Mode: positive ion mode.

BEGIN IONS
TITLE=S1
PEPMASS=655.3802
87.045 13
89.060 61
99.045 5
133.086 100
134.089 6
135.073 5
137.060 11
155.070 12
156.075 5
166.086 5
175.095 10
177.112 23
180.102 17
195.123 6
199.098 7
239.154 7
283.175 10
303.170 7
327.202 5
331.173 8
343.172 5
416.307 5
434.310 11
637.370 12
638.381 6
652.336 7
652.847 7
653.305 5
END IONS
Precursor loses H2O to 637.370. Formula candidates: C33H55N2O11+, score 0.61. Under C33H55N2O11+: fragments: 637.370 C33H53N2O10+, 434.310 C22H44NO7+, 331.173 C11H27N2O9+, 327.202 C14H31O8+, 303.170 C17H23N2O3+, 283.175 C12H27O7+, 239.154 C16H19N2+, 195.123 C8H19O5+, 180.102 C10H14NO2+, 177.112 C8H17O4+, 166.086 C9H12NO2+, 155.070 C8H11O3+, 137.060 C8H9O2+, 133.086 C6H13O3+, 99.045 C5H7O2+, 89.060 C4H9O2+, 87.045 C4H7O2+. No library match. tR 3.9 min.

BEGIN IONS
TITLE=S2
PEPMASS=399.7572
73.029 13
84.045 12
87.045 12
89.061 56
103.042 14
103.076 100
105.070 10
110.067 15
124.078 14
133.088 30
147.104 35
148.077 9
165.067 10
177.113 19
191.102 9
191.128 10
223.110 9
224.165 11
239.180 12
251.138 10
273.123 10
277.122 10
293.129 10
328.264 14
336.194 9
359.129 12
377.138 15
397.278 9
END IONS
Fragments with one fitting formula: 105.070 C8H9+, 103.076 C5H11O2+, 89.061 C4H9O2+, 87.045 C4H7O2+, 84.045 C4H6NO+, 73.029 C3H5O2+. Commonly read as 89.061 (polyethylene glycol unit), though other structures fit. No confident formula. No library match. tR 3.9 min.

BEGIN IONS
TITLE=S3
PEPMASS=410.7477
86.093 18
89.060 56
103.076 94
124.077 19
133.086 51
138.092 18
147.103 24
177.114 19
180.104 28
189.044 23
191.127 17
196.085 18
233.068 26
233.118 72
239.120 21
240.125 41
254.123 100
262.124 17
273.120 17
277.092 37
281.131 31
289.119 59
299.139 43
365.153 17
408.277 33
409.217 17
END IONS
Fragments with one fitting formula: 138.092 C8H12NO+, 103.076 C5H11O2+, 89.060 C4H9O2+. Commonly read as 89.060 (polyethylene glycol unit), though other structures fit. No confident formula. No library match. tR 3.9 min.

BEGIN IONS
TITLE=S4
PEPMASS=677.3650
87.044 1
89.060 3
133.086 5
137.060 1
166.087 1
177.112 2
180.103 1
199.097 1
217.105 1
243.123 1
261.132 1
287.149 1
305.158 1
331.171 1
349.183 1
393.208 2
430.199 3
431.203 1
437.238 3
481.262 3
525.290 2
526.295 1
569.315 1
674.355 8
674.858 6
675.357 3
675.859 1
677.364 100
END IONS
Fragments with one fitting formula: 166.087 C9H12NO2+, 133.086 C6H13O3+, 89.060 C4H9O2+, 87.044 C4H7O2+. Commonly read as 133.086 (polyethylene glycol unit), 89.060 (polyethylene glycol unit), though other structures fit. No confident formula. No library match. tR 3.9 min.

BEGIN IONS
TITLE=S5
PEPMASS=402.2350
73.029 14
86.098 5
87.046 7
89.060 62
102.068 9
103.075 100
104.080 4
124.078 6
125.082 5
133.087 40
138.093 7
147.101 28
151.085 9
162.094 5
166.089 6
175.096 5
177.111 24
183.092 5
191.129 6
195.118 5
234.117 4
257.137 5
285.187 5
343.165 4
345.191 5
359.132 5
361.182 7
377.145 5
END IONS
Fragments with one fitting formula: 133.087 C6H13O3+, 89.060 C4H9O2+, 73.029 C3H5O2+. Commonly read as 133.087 (polyethylene glycol unit), 89.060 (polyethylene glycol unit), though other structures fit. No confident formula. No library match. tR 3.9 min.

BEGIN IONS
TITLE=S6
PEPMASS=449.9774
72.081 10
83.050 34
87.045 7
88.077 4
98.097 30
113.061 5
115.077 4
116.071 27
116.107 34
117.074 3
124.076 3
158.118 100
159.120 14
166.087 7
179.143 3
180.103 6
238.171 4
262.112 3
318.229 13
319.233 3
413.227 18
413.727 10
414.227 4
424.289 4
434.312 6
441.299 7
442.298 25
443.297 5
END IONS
Fragments with one fitting formula: 166.087 C9H12NO2+, 158.118 C8H16NO2+, 116.071 C5H10NO2+, 113.061 C6H9O2+, 98.097 C6H12N+, 87.045 C4H7O2+, 83.050 C5H7O+, 72.081 C4H10N+. No confident formula. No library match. tR 3.9 min.

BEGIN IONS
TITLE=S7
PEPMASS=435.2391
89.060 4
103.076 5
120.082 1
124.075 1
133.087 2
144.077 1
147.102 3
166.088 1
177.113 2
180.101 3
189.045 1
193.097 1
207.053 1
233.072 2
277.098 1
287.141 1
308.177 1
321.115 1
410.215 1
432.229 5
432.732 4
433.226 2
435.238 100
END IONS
Fragments with one fitting formula: 166.088 C9H12NO2+, 144.077 C5H10N3O2+, 133.087 C6H13O3+, 103.076 C5H11O2+, 89.060 C4H9O2+. Commonly read as 133.087 (polyethylene glycol unit), 89.060 (polyethylene glycol unit), though other structures fit. No confident formula. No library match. tR 3.9 min.

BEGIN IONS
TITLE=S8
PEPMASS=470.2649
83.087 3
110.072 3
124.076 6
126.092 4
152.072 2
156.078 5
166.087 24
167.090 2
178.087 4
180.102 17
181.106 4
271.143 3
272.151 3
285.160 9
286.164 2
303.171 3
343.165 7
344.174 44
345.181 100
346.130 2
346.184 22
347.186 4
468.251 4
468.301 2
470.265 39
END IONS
Fragments with one fitting formula: 124.076 C7H10NO+. Formula candidates: C26H36N3O5+, score 0.12. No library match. tR 3.9 min.

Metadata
Organism or sample type: Homo sapiens
MS platform: maXis
Preparation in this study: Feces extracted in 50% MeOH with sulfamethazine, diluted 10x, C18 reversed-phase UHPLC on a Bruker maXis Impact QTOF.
Run details: treatment: no buffer; extract: 50% methanol; method: C18 RP-UHPLC, Bruker maXis Impact; clinical group: HIV infection with opioid and methamphetamine addiction; material: feces
Project: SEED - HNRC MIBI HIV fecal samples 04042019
Tags: CMI, SEED, HIV, fecal, Human
